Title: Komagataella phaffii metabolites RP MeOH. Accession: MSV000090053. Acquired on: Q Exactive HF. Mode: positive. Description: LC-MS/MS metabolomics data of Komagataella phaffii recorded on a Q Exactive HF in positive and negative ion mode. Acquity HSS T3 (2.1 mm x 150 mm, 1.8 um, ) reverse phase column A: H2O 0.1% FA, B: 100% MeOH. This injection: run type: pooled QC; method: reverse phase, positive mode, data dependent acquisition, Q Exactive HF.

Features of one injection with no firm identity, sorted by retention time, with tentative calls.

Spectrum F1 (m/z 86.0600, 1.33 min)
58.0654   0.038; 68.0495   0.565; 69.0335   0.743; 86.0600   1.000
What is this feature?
[M+H]+ of C4H7NO; a weak lead is 2-Pyrrolidinone, OC1=NCCC1 or something close to it. Estimated probability 0.65.
Possible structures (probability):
  2-Pyrrolidinone, OC1=NCCC1 as [M+H]+: 0.33
  gamma-Aminobutyric acid, NCCCC(=O)O as [M+H-H2O]+: 0.05
  not listed: 0.62
Peak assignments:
  86.0600: precursor
  69.0335: C4H5O+ (NH3 lost)
  68.0495: C4H6N+ (H2O lost)
  58.0654: C3H8N+ (CO lost)

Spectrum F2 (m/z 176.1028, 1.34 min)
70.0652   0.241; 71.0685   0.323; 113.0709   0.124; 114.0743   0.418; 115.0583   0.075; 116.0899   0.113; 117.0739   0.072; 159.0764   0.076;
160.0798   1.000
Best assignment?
[M+H]+ of C6H13N3O3, probably Citrulline, NC(=O)NCCCC(N)C(=O)O. Much of the strong signal is not assigned to this ion.

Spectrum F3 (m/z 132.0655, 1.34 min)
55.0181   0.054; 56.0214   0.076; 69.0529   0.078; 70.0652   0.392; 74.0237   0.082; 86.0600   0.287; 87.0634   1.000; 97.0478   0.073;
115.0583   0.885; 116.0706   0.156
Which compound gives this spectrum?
C5H10NO3+; most likely C5H9NO3 as [M+H]+. No structure assigned. Much of the strong signal is not assigned to this ion.

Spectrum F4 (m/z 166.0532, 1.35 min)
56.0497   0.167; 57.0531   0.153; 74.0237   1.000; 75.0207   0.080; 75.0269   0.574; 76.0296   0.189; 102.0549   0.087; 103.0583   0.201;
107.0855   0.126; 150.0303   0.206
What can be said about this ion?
[M+H]+ of C5H11NO3S; best candidate, uncertain: Methionine sulfoxide, C[S+]([O-])CCC(N)C(=O)O. Likely class: Carboxylic acids and derivatives. Estimated probability 0.69.
Possible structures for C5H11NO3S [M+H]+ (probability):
  Methionine sulfoxide, C[S+]([O-])CCC(N)C(=O)O: 0.69
  not listed: 0.31
Peak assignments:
  102.0549: C4H8NO2+ (CH4OS lost)
  75.0269: C3H7S+ (C2H5NO3 lost)
  74.0237: C2H4NO2+ (C3H8OS lost)
  56.0497: C3H6N+

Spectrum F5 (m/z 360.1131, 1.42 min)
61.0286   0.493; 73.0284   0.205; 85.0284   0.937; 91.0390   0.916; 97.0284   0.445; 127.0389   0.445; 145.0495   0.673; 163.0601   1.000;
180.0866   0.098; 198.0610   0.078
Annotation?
C11H22NO12+; most likely C11H18O12 as [M+NH4]+. No structure assigned. Estimated probability 0.83.
Peak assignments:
  198.0610: C5H12NO7+
  180.0866: C6H14NO5+
  163.0601: C6H11O5+
  145.0495: C6H9O4+
  127.0389: C6H7O3+
  97.0284: C5H5O2+
  91.0390: C3H7O3+
  85.0284: C4H5O2+
  73.0284: C3H5O2+
  61.0286: C2H5O2+

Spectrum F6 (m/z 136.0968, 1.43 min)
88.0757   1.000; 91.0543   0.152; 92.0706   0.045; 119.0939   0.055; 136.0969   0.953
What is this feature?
C5H14NO3+; most likely C5H13NO3 as [M+H]+. No structure assigned. Estimated probability 0.74.
Peak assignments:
  136.0969: precursor
  92.0706: C3H10NO2+ (C2H4O lost)
  88.0757: C4H10NO+ (CH4O2 lost)

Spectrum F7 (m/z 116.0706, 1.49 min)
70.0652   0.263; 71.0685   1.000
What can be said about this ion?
The ion is C5H10NO2+. Possibly formed in the source. Much of the strong signal is not assigned to this ion.

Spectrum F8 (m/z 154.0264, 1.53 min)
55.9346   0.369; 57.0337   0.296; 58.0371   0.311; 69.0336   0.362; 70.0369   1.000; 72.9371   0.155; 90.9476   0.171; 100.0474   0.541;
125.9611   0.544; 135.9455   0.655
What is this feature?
The ion is C5H9KNO2+. This ion alone may not settle the call. Much of the strong signal is not assigned to this ion.
